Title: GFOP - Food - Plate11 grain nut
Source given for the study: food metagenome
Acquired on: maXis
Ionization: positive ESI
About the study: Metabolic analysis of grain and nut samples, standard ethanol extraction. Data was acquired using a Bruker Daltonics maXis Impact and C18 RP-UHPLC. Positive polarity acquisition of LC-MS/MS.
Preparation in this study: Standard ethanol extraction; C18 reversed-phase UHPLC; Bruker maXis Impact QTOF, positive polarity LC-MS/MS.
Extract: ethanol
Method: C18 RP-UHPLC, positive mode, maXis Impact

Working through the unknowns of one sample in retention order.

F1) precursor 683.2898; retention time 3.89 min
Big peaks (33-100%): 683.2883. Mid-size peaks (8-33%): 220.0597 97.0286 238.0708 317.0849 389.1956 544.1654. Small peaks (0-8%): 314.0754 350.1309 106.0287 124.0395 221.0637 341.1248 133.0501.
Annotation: Small ions: 133.0501 C5H9O4+, 124.0395 C6H6NO2+, 97.0286 C5H5O2+.

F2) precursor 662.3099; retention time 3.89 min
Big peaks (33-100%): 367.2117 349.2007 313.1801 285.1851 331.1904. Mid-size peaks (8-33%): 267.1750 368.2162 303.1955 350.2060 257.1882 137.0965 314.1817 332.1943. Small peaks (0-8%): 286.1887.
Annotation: Small ions: 137.0965 C9H13O+.

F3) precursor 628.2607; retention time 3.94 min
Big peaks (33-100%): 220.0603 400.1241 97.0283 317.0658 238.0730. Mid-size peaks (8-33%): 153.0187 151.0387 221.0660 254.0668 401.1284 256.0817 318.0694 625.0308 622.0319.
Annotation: Small ions: 97.0283 C5H5O2+. Formula candidates: C30H46NO9S2+, score 0.10.

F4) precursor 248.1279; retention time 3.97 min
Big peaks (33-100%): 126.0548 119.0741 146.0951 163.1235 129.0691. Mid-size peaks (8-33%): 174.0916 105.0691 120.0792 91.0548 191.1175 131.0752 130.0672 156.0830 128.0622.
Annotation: Ion formula probably C14H18NO3+. Another ion of the same compound would help confirm this.
Peak assignments: 91.0548: C7H7+ | 105.0691: C8H9+ | 119.0741: C8H9N+• | 126.0548: C6H8NO2+ | 174.0916: C11H12NO+ loss of C3H6O2

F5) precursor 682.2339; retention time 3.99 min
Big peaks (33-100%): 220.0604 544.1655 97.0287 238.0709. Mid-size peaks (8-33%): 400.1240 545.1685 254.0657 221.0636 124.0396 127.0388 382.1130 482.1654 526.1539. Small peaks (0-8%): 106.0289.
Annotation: C31H40NO16+; most likely C31H39NO16 as [M+H]+. No structure assigned.
Peak assignments: 97.0287: C5H5O2+ | 106.0289: C6H4NO+ | 124.0396: C6H6NO2+ | 127.0388: C6H7O3+ | 220.0604: C11H10NO4+ | 238.0709: C11H12NO5+ | 254.0657: C11H12NO6+ | 382.1130: C17H20NO9+ | 400.1240: C17H22NO10+ | 482.1654: C22H28NO11+ | 544.1655: C23H30NO14+

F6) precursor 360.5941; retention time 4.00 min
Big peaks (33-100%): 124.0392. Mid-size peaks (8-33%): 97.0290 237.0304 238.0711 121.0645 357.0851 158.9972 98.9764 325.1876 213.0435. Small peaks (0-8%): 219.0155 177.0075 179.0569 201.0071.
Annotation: Small ions: 124.0392 C6H6NO2+, 97.0290 C5H5O2+.

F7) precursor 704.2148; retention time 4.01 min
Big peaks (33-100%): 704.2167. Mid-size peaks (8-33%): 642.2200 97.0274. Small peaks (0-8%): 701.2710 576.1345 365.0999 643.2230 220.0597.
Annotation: Ion formula probably C31H39NNaO16+. Another ion of the same compound would help confirm this.

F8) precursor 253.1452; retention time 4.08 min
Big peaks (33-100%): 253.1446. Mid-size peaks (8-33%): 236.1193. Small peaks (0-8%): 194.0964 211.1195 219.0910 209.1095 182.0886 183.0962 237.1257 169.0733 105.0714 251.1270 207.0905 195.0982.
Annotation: Neutral losses: NH3 to 236.1193. Formula candidates: C15H17N4+, score 0.90. The first would be C15H16N4 as [M+H]+. Assuming C15H17N4+: assigned ions: 236.1193 C15H14N3+, 194.0964 C14H12N+.

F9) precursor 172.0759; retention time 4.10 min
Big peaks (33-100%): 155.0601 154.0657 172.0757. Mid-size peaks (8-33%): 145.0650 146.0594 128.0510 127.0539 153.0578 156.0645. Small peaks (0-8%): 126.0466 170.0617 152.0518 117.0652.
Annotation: C11H10NO+; most likely C11H9NO as [M+H]+. No structure assigned.
Chance of each structure for C11H9NO [M+H]+: 6-phenyl-1H-pyridin-2-one, O=c1cccc(-c2ccccc2)[nH]1 0.08 | 5-phenyl-1H-pyridin-2-one, O=c1ccc(-c2ccccc2)c[nH]1 0.05 | other 0.87
Peak assignments: 127.0539: C10H7+ loss of CH3NO | 145.0650: C10H9O+ loss of HCN | 146.0594: C9H8NO+ loss of C2H2 | 153.0578: C11H7N+• | 154.0657: C11H8N+ loss of H2O | 172.0757: C11H10NO+ precursor

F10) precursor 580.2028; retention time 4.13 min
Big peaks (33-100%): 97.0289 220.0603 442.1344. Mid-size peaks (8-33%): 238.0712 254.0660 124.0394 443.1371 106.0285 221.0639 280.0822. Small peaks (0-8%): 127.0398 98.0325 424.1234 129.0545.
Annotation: C27H34NO13+; most likely C27H33NO13 as [M+H]+. No structure assigned.
Peak assignments: 97.0289: C5H5O2+ | 106.0285: C6H4NO+ | 124.0394: C6H6NO2+ | 127.0398: C6H7O3+ | 129.0545: C6H9O3+ | 220.0603: C11H10NO4+ | 238.0712: C11H12NO5+ | 254.0660: C11H12NO6+ | 280.0822: C13H14NO6+ | 424.1234: C19H22NO10+ | 442.1344: C19H24NO11+

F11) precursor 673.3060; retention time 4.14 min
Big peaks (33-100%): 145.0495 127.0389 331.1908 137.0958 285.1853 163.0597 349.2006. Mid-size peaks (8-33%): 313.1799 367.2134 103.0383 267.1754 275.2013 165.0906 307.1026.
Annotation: C32H49O15+; most likely C32H48O15 as [M+H]+. No structure assigned.
Peak assignments: 103.0383: C4H7O3+ | 127.0389: C6H7O3+ | 137.0958: C9H13O+ | 145.0495: C6H9O4+ | 163.0597: C6H11O5+ | 165.0906: C10H13O2+ | 267.1754: C19H23O+ | 275.2013: C18H27O2+ | 285.1853: C19H25O2+ | 307.1026: C12H19O9+ | 313.1799: C20H25O3+ | 331.1908: C20H27O4+ | 349.2006: C20H29O5+ | 367.2134: C20H31O6+

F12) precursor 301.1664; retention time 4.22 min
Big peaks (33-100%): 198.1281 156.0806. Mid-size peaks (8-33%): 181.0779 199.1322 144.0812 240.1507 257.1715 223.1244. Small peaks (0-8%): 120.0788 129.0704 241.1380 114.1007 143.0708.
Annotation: Ion formula probably C16H21N4O2+.
Peak assignments: 129.0704: C10H9+ | 144.0812: C10H10N+ | 156.0806: C11H10N+ | 198.1281: C14H16N+ | 223.1244: C15H15N2+ loss of CH6N2O2 | 240.1507: C15H18N3+ loss of CH3NO2

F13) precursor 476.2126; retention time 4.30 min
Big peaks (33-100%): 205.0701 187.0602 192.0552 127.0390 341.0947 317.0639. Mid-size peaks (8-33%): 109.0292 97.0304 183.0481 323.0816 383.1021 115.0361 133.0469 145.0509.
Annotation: Ion formula C21H34NO11+; adduct and structure open.

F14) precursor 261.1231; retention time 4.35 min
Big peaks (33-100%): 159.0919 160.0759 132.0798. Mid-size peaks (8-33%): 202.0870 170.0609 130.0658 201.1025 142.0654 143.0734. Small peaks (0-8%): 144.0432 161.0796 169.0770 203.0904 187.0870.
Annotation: Tentatively methyl (2S)-2-acetamido-3-(1H-indol-3-yl)propanoate, COC(=O)C(Cc1c[nH]c2ccccc12)NC(C)=O (C14H16N2O3, [M+H]+). Likely class: Carboxylic acids and derivatives.
Chance of each structure for C14H16N2O3 [M+H]+: methyl (2S)-2-acetamido-3-(1H-indol-3-yl)propanoate, COC(=O)C(Cc1c[nH]c2ccccc12)NC(C)=O 0.62 | N-acetyl-N-[2-(5-hydroxy-1H-indol-3-yl)ethyl]acetamide, CC(=O)N(CCc1c[nH]c2ccc(O)cc12)C(C)=O 0.06 | other 0.32
Peak assignments: 130.0658: C9H8N+ | 142.0654: C10H8N+ | 159.0919: C10H11N2+ | 160.0759: C10H10NO+ | 169.0770: C11H9N2+ loss of C3H8O3 | 170.0609: C11H8NO+ loss of C3H9NO2 | 201.1025: C12H13N2O+ loss of C2H4O2 | 202.0870: C12H12NO2+ loss of C2H5NO

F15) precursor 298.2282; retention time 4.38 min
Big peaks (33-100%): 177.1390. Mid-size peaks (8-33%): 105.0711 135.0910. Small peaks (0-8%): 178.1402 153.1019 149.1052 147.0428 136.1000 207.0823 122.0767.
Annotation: Formula candidates: C19H28N3+, score 0.13.

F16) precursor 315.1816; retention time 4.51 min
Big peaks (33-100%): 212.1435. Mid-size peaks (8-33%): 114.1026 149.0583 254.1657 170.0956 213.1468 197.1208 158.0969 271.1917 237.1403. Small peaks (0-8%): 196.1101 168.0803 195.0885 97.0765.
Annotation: Neutral losses: CO2 to 271.1917. Formula candidates: C17H23N4O2+, score 0.63. The first would be C17H22N4O2 as [M+H]+. Assuming C17H23N4O2+: fragments: 271.1917 C16H23N4+, 254.1657 C16H20N3+, 212.1435 C15H18N+, 195.0885 C8H11N4O2+, 168.0803 C12H10N+, 158.0969 C11H12N+, 114.1026 C5H12N3+, 97.0765 C5H9N2+.

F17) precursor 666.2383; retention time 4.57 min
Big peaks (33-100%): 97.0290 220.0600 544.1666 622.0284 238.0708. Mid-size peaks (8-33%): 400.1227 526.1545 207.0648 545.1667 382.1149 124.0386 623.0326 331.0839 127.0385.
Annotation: Ion formula probably C31H40NO15+.
Peak assignments: 97.0290: C5H5O2+ | 124.0386: C6H6NO2+ | 127.0385: C6H7O3+ | 207.0648: C11H11O4+ | 220.0600: C11H10NO4+ | 238.0708: C11H12NO5+ | 331.0839: C20H13NO4+• | 382.1149: C17H20NO9+ | 526.1545: C23H28NO13+ | 544.1666: C23H30NO14+ | 545.1667: C27H29O12+

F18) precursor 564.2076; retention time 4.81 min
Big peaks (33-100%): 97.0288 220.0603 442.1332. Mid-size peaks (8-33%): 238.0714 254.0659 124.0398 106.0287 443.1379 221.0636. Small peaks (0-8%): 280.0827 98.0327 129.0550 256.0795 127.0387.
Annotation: Ion formula probably C27H34NO12+.
Peak assignments: 97.0288: C5H5O2+ | 106.0287: C6H4NO+ | 124.0398: C6H6NO2+ | 127.0387: C6H7O3+ | 129.0550: C6H9O3+ | 220.0603: C11H10NO4+ | 238.0714: C11H12NO5+ | 254.0659: C11H12NO6+ | 280.0827: C13H14NO6+

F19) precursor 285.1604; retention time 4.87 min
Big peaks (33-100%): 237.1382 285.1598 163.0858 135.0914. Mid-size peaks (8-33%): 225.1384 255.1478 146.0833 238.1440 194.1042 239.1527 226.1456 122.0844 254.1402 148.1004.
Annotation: Neutral losses: C2H4O2 to 225.1384. Small ions: 135.0914 C8H11N2+.

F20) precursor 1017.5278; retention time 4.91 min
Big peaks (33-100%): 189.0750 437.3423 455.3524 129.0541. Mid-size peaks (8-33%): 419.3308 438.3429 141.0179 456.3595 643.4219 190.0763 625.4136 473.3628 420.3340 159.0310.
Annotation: C50H81O21+; most likely C50H80O21 as [M+H]+. No structure assigned. Likely class: Prenol lipids.
Peak assignments: 129.0541: C6H9O3+ | 141.0179: C6H5O4+ | 419.3308: C30H43O+ | 437.3423: C30H45O2+ | 455.3524: C30H47O3+ | 456.3595: C30H48O3+• | 473.3628: C30H49O4+ | 643.4219: C38H59O8+

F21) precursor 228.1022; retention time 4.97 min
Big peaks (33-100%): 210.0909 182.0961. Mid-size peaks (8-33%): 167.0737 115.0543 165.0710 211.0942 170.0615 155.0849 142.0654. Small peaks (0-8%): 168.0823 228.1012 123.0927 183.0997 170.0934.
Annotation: C14H14NO2+; most likely C14H13NO2 as [M+H]+. No structure assigned. This scan alone may not settle the call.
Peak assignments: 115.0543: C9H7+ | 142.0654: C10H8N+ loss of C4H6O2 | 155.0849: C12H11+ loss of C2H3NO2 | 165.0710: C13H9+ loss of CH5NO2 | 167.0737: C12H9N+• | 182.0961: C13H12N+ loss of CH2O2 | 210.0909: C14H12NO+ loss of H2O | 228.1012: C14H14NO2+ precursor

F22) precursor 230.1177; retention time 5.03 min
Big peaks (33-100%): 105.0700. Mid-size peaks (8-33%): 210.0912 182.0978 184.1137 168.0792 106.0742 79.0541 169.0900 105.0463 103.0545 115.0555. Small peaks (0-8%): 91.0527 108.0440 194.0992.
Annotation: Ion formula probably C14H16NO2+. This spectrum alone may not be enough to confirm it.
Peak assignments: 79.0541: C6H7+ | 103.0545: C8H7+ | 105.0700: C8H9+ | 108.0440: C6H6NO+

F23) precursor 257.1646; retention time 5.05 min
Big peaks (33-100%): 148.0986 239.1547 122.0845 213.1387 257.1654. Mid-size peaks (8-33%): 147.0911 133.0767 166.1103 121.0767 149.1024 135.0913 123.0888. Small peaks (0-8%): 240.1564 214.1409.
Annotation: C16H21N2O+; most likely C16H20N2O as [M+H]+. No structure assigned.
Peak assignments: 121.0767: C7H9N2+ | 122.0845: C7H10N2+• | 133.0767: C8H9N2+ | 135.0913: C8H11N2+ | 147.0911: C9H11N2+ | 166.1103: C9H14N2O+• | 213.1387: C14H17N2+ loss of C2H4O | 239.1547: C16H19N2+ loss of H2O | 257.1654: C16H21N2O+ precursor

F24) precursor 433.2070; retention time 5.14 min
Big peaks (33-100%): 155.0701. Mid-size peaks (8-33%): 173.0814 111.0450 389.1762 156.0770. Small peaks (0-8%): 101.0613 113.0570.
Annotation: Tentatively 1,4,7,14,17,20-hexaoxacyclohexacosane-8,13,21,26-tetrone, O=C1CCCCC(=O)OCCOCCOC(=O)CCCCC(=O)OCCOCCO1 (C20H32O10, [M+H]+).
Chance of each structure for C20H32O10 [M+H]+: 1,4,7,14,17,20-hexaoxacyclohexacosane-8,13,21,26-tetrone, O=C1CCCCC(=O)OCCOCCOC(=O)CCCCC(=O)OCCOCCO1 0.65 | other 0.35
Peak assignments: 111.0450: C6H7O2+ | 155.0701: C8H11O3+ | 173.0814: C8H13O4+

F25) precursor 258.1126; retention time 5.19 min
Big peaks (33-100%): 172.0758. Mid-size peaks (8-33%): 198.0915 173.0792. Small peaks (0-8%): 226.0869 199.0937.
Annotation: Ion formula probably C15H16NO3+.
Peak assignments: 172.0758: C11H10NO+ loss of C4H6O2 | 198.0915: C13H12NO+ loss of C2H4O2 | 226.0869: C14H12NO2+ loss of CH4O

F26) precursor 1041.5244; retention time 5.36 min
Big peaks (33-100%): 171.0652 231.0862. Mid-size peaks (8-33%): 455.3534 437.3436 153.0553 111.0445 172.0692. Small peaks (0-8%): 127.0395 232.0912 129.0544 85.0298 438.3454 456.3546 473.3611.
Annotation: Ion formula probably C52H81O21+.
Peak assignments: 111.0445: C6H7O2+ | 127.0395: C6H7O3+ | 129.0544: C6H9O3+ | 153.0553: C8H9O3+ | 171.0652: C8H11O4+ | 231.0862: C10H15O6+ | 437.3436: C30H45O2+ | 455.3534: C30H47O3+

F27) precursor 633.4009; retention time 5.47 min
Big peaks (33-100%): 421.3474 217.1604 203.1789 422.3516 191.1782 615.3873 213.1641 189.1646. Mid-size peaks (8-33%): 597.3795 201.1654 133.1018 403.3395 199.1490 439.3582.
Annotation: C36H57O9+; most likely C36H56O9 as [M+H]+. No structure assigned.
Peak assignments: 133.1018: C10H13+ | 189.1646: C14H21+ | 199.1490: C15H19+ | 203.1789: C15H23+ | 213.1641: C16H21+ | 421.3474: C30H45O+ | 439.3582: C30H47O2+ | 597.3795: C36H53O7+ loss of 2 H2O

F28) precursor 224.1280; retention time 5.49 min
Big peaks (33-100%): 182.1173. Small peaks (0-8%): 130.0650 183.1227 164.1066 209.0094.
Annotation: Ion formula probably C12H18NO3+.
Peak assignments: 130.0650: C9H8N+ loss of C3H10O3 | 164.1066: C10H14NO+ loss of C2H4O2 | 182.1173: C10H16NO2+ loss of C2H2O

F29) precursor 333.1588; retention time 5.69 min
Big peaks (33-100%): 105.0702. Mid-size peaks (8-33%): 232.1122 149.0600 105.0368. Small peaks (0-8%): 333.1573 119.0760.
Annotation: C21H21N2O2+; most likely C21H20N2O2 as [M+H]+. No structure assigned.
Peak assignments: 105.0702: C8H9+ | 149.0600: C9H9O2+ | 232.1122: C17H14N+ | 333.1573: C21H21N2O2+ precursor
